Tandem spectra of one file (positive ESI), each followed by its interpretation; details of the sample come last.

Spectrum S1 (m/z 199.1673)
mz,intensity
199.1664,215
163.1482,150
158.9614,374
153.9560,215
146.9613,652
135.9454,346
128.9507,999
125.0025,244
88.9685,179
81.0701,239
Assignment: Ion formula probably C12H23O2+. Much of the strong signal is not assigned to this ion. Observed at 511 s.

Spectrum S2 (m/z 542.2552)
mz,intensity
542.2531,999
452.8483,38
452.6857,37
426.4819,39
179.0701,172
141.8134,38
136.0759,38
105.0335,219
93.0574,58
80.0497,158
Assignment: Candidate ion formulas, none certain: C33H36NO6+ (66% of fragment height); C28H41NNaO6S+ (73% of fragment height). Low-mass fragments fit 136.0759 C8H10NO+, 80.0497 C5H6N+. Possible markers: 136.0759 (tyrosine immonium). Observed at 512 s.

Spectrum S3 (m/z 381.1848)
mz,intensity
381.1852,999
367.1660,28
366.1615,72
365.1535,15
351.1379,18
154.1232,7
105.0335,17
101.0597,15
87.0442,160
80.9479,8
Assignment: Candidate ion formulas, none certain: C19H29N2O4S+ (81% of fragment height). Low-mass fragments fit 87.0442 C4H7O2+. Observed at 514 s.

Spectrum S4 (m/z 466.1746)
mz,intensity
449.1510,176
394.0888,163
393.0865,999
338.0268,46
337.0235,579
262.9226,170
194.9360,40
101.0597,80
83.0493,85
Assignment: Ion formula probably C19H34NO8P2+. Another ion of the same compound would help confirm this. Observed at 515 s.
Fragment ions: 83.0493 C5H7O+; 101.0597 C5H9O2+; 337.0235 C11H15O8P2+; 393.0865 C15H23O8P2+ loss of C4H11N; 449.1510 C19H31O8P2+ loss of NH3

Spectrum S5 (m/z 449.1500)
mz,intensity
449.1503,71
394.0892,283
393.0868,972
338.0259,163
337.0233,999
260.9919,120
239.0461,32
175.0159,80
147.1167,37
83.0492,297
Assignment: Likely formula C19H30O8P2 ([M+H]+, ion C19H31O8P2+). Observed at 517 s.
Fragment ions: 83.0492 C5H7O+; 175.0159 C6H8O4P+; 260.9919 C5H11O8P2+; 337.0233 C11H15O8P2+; 393.0868 C15H23O8P2+ loss of C4H8; 449.1503 C19H31O8P2+ (precursor)
Candidates for C19H30O8P2 [M+H]+, with the chance of each: 51% CC(C)(C)c1ccc(OP2(=O)OCC3(COP(=O)(O)OC3)CO2)c(C(C)(C)C)c1; 49% other

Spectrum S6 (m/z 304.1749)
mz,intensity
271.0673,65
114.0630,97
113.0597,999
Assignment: Likely C=C(C)C(=O)OCCOCCOCCOC(=O)C(=C)C (C14H22O6, [M+NH4]+). Observed at 520 s.
Fragment ions: 113.0597 C6H9O2+ (*CCOC(=O)C(=C)C)
Candidates for C14H22O6 [M+NH4]+, with the chance of each: 73% C=C(C)C(=O)OCCOCCOCCOC(=O)C(=C)C; 27% other

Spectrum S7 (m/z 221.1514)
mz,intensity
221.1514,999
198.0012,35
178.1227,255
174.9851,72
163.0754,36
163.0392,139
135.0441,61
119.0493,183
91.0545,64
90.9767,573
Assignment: Ion formula probably C12H22NaO2+. Another ion of the same compound would help confirm this. Observed at 521 s.

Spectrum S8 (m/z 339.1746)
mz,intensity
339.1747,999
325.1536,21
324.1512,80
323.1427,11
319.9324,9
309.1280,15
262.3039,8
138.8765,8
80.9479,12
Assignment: Ion formula probably C25H23O+. Observed at 521 s.
Fragment ions: 309.1280 C23H17O+ loss of C2H6; 323.1427 C24H19O+ loss of CH4; 324.1512 C24H20O+•; 339.1747 C25H23O+ (precursor)

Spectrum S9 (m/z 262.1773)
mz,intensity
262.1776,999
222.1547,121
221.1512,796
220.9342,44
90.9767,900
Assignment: The ion is C14H25NNaO2+. Another ion of the same compound would help confirm this. Observed at 521 s.

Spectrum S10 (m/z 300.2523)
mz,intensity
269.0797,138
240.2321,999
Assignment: Ion formula probably C17H34NO3+. Observed at 528 s.
Fragment ions: 240.2321 C15H30NO+ loss of C2H4O2

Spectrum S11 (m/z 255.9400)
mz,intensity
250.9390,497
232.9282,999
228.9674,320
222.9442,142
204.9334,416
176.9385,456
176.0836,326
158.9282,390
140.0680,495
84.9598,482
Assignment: Likely inorganic or metal-containing ion. Observed at 530 s.

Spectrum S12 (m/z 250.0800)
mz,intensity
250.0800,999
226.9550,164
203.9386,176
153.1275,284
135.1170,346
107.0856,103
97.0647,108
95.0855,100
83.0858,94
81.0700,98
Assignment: No annotation. Observed at 532 s.

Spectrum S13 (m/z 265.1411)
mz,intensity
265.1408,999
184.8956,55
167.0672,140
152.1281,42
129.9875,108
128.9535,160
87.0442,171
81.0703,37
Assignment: Ion formula probably C13H22NaO4+. Observed at 533 s.

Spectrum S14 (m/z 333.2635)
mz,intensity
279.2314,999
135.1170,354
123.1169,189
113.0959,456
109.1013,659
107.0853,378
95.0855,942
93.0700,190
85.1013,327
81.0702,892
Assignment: Likely formula C18H36O5 ([M+H]+, ion C18H37O5+). Observed at 533 s.
Fragment ions: 81.0702 C6H9+; 85.1013 C6H13+; 93.0700 C7H9+; 95.0855 C7H11+; 107.0853 C8H11+; 109.1013 C8H13+; 113.0959 C7H13O+; 123.1169 C9H15+; 135.1170 C10H15+; 279.2314 C18H31O2+ loss of 3 H2O
Candidates for C18H36O5 [M+H]+, with the chance of each: 9% 9,11,12-trihydroxyoctadecanoic acid, CCCCCCC(O)C(O)CC(O)CCCCCCCC(=O)O; 6% 10,11,12-trihydroxyoctadecanoic acid, CCCCCCC(O)C(O)C(O)CCCCCCCCC(=O)O; 5% 9,10,12-trihydroxyoctadecanoic acid, CCCCCCC(O)CC(O)C(O)CCCCCCCC(=O)O; 80% other

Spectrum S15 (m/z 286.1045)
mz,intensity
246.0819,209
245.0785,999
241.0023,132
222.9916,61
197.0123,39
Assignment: Candidate ion formulas, none certain: C9H21NO7P+ (41% of fragment height). Observed at 537 s.

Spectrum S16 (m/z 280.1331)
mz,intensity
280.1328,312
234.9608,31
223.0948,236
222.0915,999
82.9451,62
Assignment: Likely formula C18H17NO2 ([M+H]+, ion C18H18NO2+). Observed at 538 s.
Fragment ions: 222.0915 C15H12NO+ loss of C3H6O; 280.1328 C18H18NO2+ (precursor)

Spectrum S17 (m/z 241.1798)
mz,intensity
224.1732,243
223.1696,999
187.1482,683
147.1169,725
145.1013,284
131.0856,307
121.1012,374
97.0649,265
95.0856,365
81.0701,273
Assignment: Tentatively the lipid FA 14:2;O (C14H24O3, [M+H]+). Observed at 545 s.
Fragment ions: 81.0701 C6H9+; 95.0856 C7H11+; 97.0649 C6H9O+; 121.1012 C9H13+; 131.0856 C10H11+; 145.1013 C11H13+ loss of C3H12O3; 147.1169 C11H15+ loss of C3H10O3; 187.1482 C14H19+ loss of 3 H2O; 223.1696 C14H23O2+ loss of H2O

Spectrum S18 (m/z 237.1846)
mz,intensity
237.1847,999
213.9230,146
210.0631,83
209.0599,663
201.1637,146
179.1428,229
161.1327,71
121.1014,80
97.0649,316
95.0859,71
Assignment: The ion is C15H25O2+. Observed at 550 s.
Fragment ions: 95.0859 C7H11+; 97.0649 C6H9O+; 121.1014 C9H13+; 161.1327 C12H17+ loss of C3H8O2; 179.1428 C12H19O+ loss of C3H6O; 201.1637 C15H21+ loss of 2 H2O; 237.1847 C15H25O2+ (precursor)

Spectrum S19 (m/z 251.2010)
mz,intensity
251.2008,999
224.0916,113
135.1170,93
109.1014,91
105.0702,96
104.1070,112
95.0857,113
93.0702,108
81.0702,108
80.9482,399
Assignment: Ion formula probably C16H27O2+. Observed at 550 s.

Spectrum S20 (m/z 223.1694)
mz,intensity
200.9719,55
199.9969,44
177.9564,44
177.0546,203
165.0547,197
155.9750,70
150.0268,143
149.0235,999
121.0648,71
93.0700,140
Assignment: The ion is C14H23O2+. This scan alone may not settle the call. Much of the strong signal is not assigned to this ion. Observed at 550 s.

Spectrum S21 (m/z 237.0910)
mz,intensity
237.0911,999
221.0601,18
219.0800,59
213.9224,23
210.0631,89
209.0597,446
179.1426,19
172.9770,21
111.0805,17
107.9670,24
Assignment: Likely formula C16H12O2 ([M+H]+, ion C16H13O2+). Observed at 552 s.
Fragment ions: 209.0597 C14H9O2+ loss of C2H4; 219.0800 C16H11O+ loss of H2O; 221.0601 C15H9O2+ loss of CH4; 237.0911 C16H13O2+ (precursor)
Candidates for C16H12O2 [M+H]+, with the chance of each: 25% 1-prop-2-enylxanthen-9-one, C=CCc1cccc2oc3ccccc3c(=O)c12; 22% 2-Ethylanthraquinone, CCc1ccc2c(c1)C(=O)c1ccccc1C2=O; 10% 4-prop-2-enylxanthen-9-one, C=CCc1cccc2c(=O)c3ccccc3oc12; 43% other

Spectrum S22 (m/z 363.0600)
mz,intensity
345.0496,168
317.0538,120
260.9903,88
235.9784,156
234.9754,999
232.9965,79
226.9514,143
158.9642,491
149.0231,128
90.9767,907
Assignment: Neutral losses: H2O to 345.0496, CH2O2 to 317.0538. Observed at 556 s.

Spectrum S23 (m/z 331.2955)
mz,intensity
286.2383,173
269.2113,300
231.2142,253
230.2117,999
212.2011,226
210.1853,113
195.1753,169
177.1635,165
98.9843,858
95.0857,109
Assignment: Neutral losses: C2H7N to 286.2383. Low-mass fragments fit 95.0857 C7H11+. Observed at 557 s.

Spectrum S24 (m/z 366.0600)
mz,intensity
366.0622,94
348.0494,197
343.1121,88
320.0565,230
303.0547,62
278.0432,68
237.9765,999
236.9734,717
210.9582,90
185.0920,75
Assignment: Candidate ion formulas, none certain: C11H16N3O9S+ (78% of fragment height). If right, neutral C11H15N3O9S, [M+H]+. If C11H16N3O9S+: fragments: 348.0494 C11H14N3O8S+, 320.0565 C10H14N3O7S+, 278.0432 C8H12N3O6S+, 237.9765 C4H4N3O7S+, 185.0920 C8H13N2O3+. Neutral losses: H2O to 348.0494. Observed at 559 s.

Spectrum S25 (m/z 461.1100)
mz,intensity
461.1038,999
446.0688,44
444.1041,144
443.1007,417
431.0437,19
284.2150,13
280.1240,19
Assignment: Candidate ion formulas, none certain: C23H17N4O7+ (57% of fragment height). Neutral losses: H2O to 443.1007. Observed at 561 s.

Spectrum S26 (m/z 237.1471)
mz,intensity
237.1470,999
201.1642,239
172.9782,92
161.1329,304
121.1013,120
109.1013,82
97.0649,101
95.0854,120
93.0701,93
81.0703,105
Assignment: Ion formula probably C12H22NaO3+. This spectrum alone may not be enough to confirm it. Observed at 563 s.
Fragment ions: 81.0703 C6H9+; 93.0701 C7H9+; 95.0854 C7H11+; 97.0649 C6H9O+; 109.1013 C8H13+; 121.1013 C9H13+; 161.1329 C12H17+ loss of H5NaO3; 237.1470 C12H22NaO3+ (precursor)

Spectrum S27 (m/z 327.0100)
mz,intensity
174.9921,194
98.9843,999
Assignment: Ion formula probably C9H19Cl3O4P+. Observed at 564 s.
Candidates for C9H18Cl3O4P [M+H]+, with the chance of each: 38% Tris(2-chloropropyl) phosphate, CC(Cl)COP(=O)(OCC(C)Cl)OCC(C)Cl; 17% Tris(1-chloro-2-propyl)phosphate, CC(CCl)OP(=O)(OC(C)CCl)OC(C)CCl; 6% bis(1-chloropropan-2-yl) 2-chloropropyl phosphate, CC(Cl)COP(=O)(OC(C)CCl)OC(C)CCl; 4% 1-chloropropan-2-yl bis(2-chloropropyl) phosphate, CC(Cl)COP(=O)(OCC(C)Cl)OC(C)CCl; 4% Tris(3-chloropropyl) phosphate, O=P(OCCCCl)(OCCCCl)OCCCCl; 31% other

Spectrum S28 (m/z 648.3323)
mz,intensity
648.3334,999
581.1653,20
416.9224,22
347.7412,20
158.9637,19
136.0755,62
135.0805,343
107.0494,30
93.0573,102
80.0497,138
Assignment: Low-mass fragments fit 107.0494 C7H7O+, 80.0497 C5H6N+. Observed at 565 s.

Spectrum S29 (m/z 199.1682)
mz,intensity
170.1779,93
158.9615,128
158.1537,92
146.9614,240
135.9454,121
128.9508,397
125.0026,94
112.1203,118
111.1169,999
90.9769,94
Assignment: The ion is C12H23O2+. This scan alone may not settle the call. Much of the strong signal is not assigned to this ion. Observed at 569 s.

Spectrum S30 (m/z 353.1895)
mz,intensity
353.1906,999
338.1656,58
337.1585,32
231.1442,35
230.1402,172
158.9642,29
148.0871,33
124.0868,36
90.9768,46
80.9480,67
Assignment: Low-mass fragments fit 124.0868 C6H10N3+. Observed at 570 s.

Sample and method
Mass spectrometer: Q Exactive
Run type: blank
Method: positive mode
Title: Marine DOM Hawaii K-Bay Survey
Repository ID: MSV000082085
